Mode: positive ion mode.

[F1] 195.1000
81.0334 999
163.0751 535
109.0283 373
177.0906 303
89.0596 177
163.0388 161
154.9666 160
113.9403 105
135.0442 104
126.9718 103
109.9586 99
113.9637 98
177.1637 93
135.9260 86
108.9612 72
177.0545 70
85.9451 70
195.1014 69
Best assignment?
C11H15O3+; most likely C11H14O3 as [M+H]+. No structure assigned. Confidence 0.90. Elutes at 2.3 min.
Fragment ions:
m/z 81.0334 C5H5O+
m/z 109.0283 C6H5O2+ (loss of C5H10O)
m/z 135.0442 C8H7O2+ (loss of C3H8O)
m/z 163.0751 C10H11O2+ (loss of CH4O)
m/z 177.0906 C11H13O2+ (loss of H2O)
m/z 195.1014 C11H15O3+ (precursor)

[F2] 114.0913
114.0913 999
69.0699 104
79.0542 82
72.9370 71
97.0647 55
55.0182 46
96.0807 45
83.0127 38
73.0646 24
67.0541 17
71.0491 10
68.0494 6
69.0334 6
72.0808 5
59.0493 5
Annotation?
C6H12NO+; most likely C6H11NO as [M+H]+. No structure assigned. Confidence 0.88. Elutes at 2.3 min.
Fragment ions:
m/z 55.0182 C3H3O+ (loss of C3H9N)
m/z 59.0493 C3H7O+ (loss of C3H5N)
m/z 67.0541 C5H7+ (loss of CH5NO)
m/z 68.0494 C4H6N+ (loss of C2H6O)
m/z 69.0334 C4H5O+ (loss of C2H7N)
m/z 69.0699 C5H9+ (loss of CH3NO)
m/z 71.0491 C4H7O+ (loss of C2H5N)
m/z 72.0808 C4H10N+ (loss of C2H2O)
m/z 73.0646 C4H9O+ (loss of C2H3N)
m/z 79.0542 C6H7+ (loss of H2O + NH3)
m/z 96.0807 C6H10N+ (loss of H2O)
m/z 97.0647 C6H9O+ (loss of NH3)
m/z 114.0913 C6H12NO+ (precursor)

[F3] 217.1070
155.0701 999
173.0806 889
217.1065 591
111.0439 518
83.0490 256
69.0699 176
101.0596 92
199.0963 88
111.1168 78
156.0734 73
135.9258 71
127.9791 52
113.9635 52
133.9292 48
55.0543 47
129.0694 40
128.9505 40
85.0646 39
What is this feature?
[M+H]+ of C10H16O5; best candidate, uncertain: Lactone G (AA-DEG), O=C1CCCCC(=O)OCCOCCO1. Confidence 0.65. Elutes at 2.3 min.
Fragment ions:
m/z 55.0543 C4H7+
m/z 69.0699 C5H9+
m/z 83.0490 C5H7O+
m/z 101.0596 C5H9O2+
m/z 111.0439 C6H7O2+
m/z 111.1168 C8H15+
m/z 155.0701 C8H11O3+ (loss of C2H6O2)
m/z 173.0806 C8H13O4+ (loss of C2H4O)
m/z 199.0963 C10H15O4+ (loss of H2O)
m/z 217.1065 C10H17O5+ (precursor)
Structure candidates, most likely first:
Lactone G (AA-DEG), O=C1CCCCC(=O)OCCOCCO1 as [M+H]+, p=65%
bis(2-hydroxyethyl) hexanedioate, O=C(CCCCC(=O)OCCO)OCCO as [M+H-H2O]+, p=7%
6-[2-(2-hydroxyethoxy)ethoxy]-6-oxohexanoic acid, O=C(O)CCCCC(=O)OCCOCCO as [M+H-H2O]+, p=6%
other, p=22%

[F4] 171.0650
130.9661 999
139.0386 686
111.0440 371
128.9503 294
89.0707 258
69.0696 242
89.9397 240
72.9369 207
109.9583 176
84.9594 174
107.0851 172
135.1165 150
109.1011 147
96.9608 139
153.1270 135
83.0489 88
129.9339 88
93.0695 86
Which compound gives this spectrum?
C8H11O4+; most likely C8H10O4 as [M+H]+. No structure assigned. Some main peaks are unassigned, so the spectrum may be mixed. Elutes at 2.4 min.

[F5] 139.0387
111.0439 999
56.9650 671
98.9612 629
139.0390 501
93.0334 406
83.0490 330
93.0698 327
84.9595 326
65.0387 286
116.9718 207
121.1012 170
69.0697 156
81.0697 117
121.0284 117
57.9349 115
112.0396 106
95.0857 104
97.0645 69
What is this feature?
The ion is C7H7O3+. Elutes at 2.4 min.

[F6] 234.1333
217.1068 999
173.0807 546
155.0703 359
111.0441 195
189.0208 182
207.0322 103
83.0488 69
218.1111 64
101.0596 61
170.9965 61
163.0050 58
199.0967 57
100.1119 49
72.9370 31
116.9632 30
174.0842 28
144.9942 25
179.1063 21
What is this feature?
Likely Lactone G (AA-DEG), O=C1CCCCC(=O)OCCOCCO1 (C10H16O5, [M+NH4]+). Confidence 0.83. Elutes at 2.5 min.
Fragment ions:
m/z 83.0488 C5H7O+
m/z 101.0596 C5H9O2+
m/z 111.0441 C6H7O2+
m/z 155.0703 C8H11O3+ (loss of C2H9NO2)
m/z 173.0807 C8H13O4+ (loss of C2H7NO)
m/z 199.0967 C10H15O4+ (loss of H2O + NH3)
m/z 217.1068 C10H17O5+ (loss of NH3)
Structure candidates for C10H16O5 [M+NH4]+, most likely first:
Lactone G (AA-DEG), O=C1CCCCC(=O)OCCOCCO1, p=83%
other, p=17%

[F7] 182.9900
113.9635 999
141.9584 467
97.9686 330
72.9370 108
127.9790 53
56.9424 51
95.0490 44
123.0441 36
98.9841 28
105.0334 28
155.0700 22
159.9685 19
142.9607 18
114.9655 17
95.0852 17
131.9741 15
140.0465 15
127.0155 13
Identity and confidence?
Likely inorganic or metal-containing ion. Confidence 0.80. Elutes at 2.5 min.

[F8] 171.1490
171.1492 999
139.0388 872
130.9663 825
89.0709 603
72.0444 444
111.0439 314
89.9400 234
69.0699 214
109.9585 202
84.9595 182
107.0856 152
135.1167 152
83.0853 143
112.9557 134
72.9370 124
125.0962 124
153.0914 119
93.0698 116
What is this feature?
The ion is C9H19N2O+. Elutes at 2.5 min.

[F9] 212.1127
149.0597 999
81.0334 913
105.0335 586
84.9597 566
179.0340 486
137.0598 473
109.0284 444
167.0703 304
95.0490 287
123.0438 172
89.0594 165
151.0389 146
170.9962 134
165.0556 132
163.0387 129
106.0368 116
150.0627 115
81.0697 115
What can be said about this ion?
C7H18NO6+; most likely C7H14O6 as [M+NH4]+. No structure assigned. Some main peaks are unassigned, so the spectrum may be mixed. Elutes at 2.6 min.

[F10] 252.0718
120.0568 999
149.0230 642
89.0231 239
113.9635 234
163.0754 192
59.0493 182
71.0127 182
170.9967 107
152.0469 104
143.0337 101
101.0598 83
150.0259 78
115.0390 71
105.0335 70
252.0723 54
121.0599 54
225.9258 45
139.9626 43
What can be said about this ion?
Reads as calcium adduct ion (CaC8H20O4S+). Confidence 0.52. Elutes at 2.6 min.

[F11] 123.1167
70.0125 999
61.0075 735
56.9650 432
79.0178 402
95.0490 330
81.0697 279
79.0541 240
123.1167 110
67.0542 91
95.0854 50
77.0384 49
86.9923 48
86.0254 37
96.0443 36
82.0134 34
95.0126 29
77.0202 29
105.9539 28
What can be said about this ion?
Best ion formula, uncertain: C9H15+. The call may need more than this one scan. Some main peaks are unassigned, so the spectrum may be mixed. Elutes at 2.6 min.

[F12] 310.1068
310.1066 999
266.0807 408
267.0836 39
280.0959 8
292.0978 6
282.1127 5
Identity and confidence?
Best ion formula, uncertain: C18H16NO4+. Confidence 0.64. Elutes at 2.7 min.
Fragment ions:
m/z 266.0807 C16H12NO3+ (loss of C2H4O)
m/z 310.1066 C18H16NO4+ (precursor)

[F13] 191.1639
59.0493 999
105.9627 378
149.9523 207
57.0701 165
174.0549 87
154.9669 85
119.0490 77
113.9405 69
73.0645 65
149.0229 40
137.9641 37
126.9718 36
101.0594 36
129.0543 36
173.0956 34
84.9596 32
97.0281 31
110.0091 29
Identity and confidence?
C10H23O3+; most likely C10H22O3 as [M+H]+. No structure assigned. Confidence 0.82. Elutes at 2.7 min.
Fragment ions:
m/z 57.0701 C4H9+
m/z 59.0493 C3H7O+
m/z 73.0645 C4H9O+
Structure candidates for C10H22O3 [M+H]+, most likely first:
1-(1-butoxypropan-2-yloxy)propan-2-ol, CCCCOCC(C)OCC(C)O, p=18%
2-(2-butoxypropoxy)propan-1-ol, CCCCOC(C)COC(C)CO, p=5%
other, p=77%

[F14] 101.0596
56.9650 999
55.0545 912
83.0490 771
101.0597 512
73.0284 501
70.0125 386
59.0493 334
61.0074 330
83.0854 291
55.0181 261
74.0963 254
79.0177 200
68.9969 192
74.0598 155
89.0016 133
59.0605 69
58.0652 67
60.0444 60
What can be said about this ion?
C5H9O2+; most likely C5H8O2 as [M+H]+. No structure assigned. Elutes at 2.8 min.

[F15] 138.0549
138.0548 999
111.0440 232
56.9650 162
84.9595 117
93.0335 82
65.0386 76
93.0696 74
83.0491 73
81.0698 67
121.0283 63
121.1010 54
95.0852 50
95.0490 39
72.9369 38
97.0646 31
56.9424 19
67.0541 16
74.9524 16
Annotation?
The ion is C7H8NO2+. Elutes at 2.9 min.

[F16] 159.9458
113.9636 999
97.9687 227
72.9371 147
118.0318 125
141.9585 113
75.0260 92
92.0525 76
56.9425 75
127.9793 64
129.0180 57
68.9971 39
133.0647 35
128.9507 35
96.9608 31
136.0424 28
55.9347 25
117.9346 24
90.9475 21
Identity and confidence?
Likely inorganic or metal-containing ion. Confidence 0.80. Elutes at 2.9 min.

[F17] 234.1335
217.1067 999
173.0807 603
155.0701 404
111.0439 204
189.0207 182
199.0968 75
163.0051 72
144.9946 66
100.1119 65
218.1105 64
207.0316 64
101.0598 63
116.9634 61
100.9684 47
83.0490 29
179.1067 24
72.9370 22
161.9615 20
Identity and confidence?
Likely Lactone G (AA-DEG), O=C1CCCCC(=O)OCCOCCO1 (C10H16O5, [M+NH4]+). Confidence 0.82. Elutes at 3.0 min.
Fragment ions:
m/z 101.0598 C5H9O2+
m/z 111.0439 C6H7O2+
m/z 155.0701 C8H11O3+ (loss of C2H9NO2)
m/z 173.0807 C8H13O4+ (loss of C2H7NO)
m/z 199.0968 C10H15O4+ (loss of H2O + NH3)
m/z 217.1067 C10H17O5+ (loss of NH3)
Structure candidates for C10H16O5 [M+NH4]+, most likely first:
Lactone G (AA-DEG), O=C1CCCCC(=O)OCCOCCO1, p=82%
other, p=18%

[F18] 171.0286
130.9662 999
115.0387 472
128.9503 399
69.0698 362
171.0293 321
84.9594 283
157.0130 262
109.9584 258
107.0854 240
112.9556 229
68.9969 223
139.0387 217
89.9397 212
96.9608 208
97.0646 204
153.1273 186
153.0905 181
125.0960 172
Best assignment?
C7H7O5+; most likely C7H6O5 as [M+H]+. No structure assigned. Some main peaks are unassigned, so the spectrum may be mixed. Elutes at 3.1 min.

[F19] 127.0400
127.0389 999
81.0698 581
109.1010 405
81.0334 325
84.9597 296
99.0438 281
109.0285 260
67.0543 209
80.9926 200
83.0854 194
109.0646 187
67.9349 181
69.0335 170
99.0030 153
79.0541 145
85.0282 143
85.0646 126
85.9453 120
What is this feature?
Best ion formula, uncertain: C6H7O3+. Elutes at 3.1 min.

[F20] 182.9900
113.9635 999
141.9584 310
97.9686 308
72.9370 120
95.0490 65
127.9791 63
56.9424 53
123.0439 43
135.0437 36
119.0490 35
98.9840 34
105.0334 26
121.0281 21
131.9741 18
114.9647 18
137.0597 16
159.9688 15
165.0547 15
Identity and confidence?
Likely inorganic or metal-containing ion. Confidence 0.80. Elutes at 3.1 min.

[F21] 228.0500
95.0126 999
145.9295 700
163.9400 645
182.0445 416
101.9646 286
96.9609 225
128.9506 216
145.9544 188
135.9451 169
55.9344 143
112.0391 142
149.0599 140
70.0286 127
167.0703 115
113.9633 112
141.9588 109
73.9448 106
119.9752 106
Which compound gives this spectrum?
C9H10NO6+; most likely C9H9NO6 as [M+H]+. No structure assigned. Some main peaks are unassigned, so the spectrum may be mixed. Elutes at 3.1 min.

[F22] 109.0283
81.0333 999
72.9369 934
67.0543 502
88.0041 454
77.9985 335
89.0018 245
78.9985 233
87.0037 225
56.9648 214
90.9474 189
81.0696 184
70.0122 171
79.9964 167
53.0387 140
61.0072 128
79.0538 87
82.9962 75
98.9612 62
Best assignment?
Best ion formula, uncertain: C6H5O2+. Some main peaks are unassigned, so the spectrum may be mixed. Elutes at 3.2 min.

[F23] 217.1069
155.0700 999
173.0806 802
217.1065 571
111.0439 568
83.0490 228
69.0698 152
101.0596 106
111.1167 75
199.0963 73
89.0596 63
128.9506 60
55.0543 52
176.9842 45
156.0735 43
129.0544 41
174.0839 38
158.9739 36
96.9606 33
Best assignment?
[M+H]+ of C10H16O5; best candidate, uncertain: Lactone G (AA-DEG), O=C1CCCCC(=O)OCCOCCO1. Confidence 0.66. Elutes at 3.2 min.
Fragment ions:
m/z 55.0543 C4H7+
m/z 69.0698 C5H9+
m/z 83.0490 C5H7O+
m/z 89.0596 C4H9O2+
m/z 101.0596 C5H9O2+
m/z 111.0439 C6H7O2+
m/z 111.1167 C8H15+
m/z 129.0544 C6H9O3+ (loss of C4H8O2)
m/z 155.0700 C8H11O3+ (loss of C2H6O2)
m/z 173.0806 C8H13O4+ (loss of C2H4O)
m/z 199.0963 C10H15O4+ (loss of H2O)
m/z 217.1065 C10H17O5+ (precursor)
Structure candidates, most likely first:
Lactone G (AA-DEG), O=C1CCCCC(=O)OCCOCCO1 as [M+H]+, p=66%
bis(2-hydroxyethyl) hexanedioate, O=C(CCCCC(=O)OCCO)OCCO as [M+H-H2O]+, p=7%
6-[2-(2-hydroxyethoxy)ethoxy]-6-oxohexanoic acid, O=C(O)CCCCC(=O)OCCOCCO as [M+H-H2O]+, p=6%
other, p=21%

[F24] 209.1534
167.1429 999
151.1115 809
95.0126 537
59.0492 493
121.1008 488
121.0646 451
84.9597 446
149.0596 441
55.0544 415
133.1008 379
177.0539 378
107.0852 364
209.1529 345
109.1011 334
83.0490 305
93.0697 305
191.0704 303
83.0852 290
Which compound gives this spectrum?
C13H21O2+; most likely C13H20O2 as [M+H]+. No structure assigned. Confidence 0.89. Elutes at 3.2 min.
Fragment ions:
m/z 55.0544 C4H7+
m/z 59.0492 C3H7O+
m/z 83.0490 C5H7O+
m/z 83.0852 C6H11+
m/z 93.0697 C7H9+
m/z 95.0126 C5H3O2+
m/z 107.0852 C8H11+
m/z 109.1011 C8H13+
m/z 121.0646 C8H9O+ (loss of C5H12O)
m/z 121.1008 C9H13+ (loss of C4H8O2)
m/z 133.1008 C10H13+ (loss of C3H8O2)
m/z 151.1115 C10H15O+ (loss of C3H6O)
m/z 167.1429 C11H19O+ (loss of C2H2O)
m/z 209.1529 C13H21O2+ (precursor)

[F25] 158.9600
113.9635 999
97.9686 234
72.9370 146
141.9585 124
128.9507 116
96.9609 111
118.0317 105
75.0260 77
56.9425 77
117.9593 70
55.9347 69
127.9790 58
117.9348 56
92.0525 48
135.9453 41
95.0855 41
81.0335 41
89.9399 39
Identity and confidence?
Likely inorganic or metal-containing ion. Confidence 0.80. Elutes at 3.2 min.

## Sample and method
Listed for the study as a whole: Bacteria, Fungi
MS platform: Q Exactive Plus
Extract: 50% methanol soak
Method: reverse phase LC-MS/MS, Q Exactive Plus
Material: wood shavings extract
Project: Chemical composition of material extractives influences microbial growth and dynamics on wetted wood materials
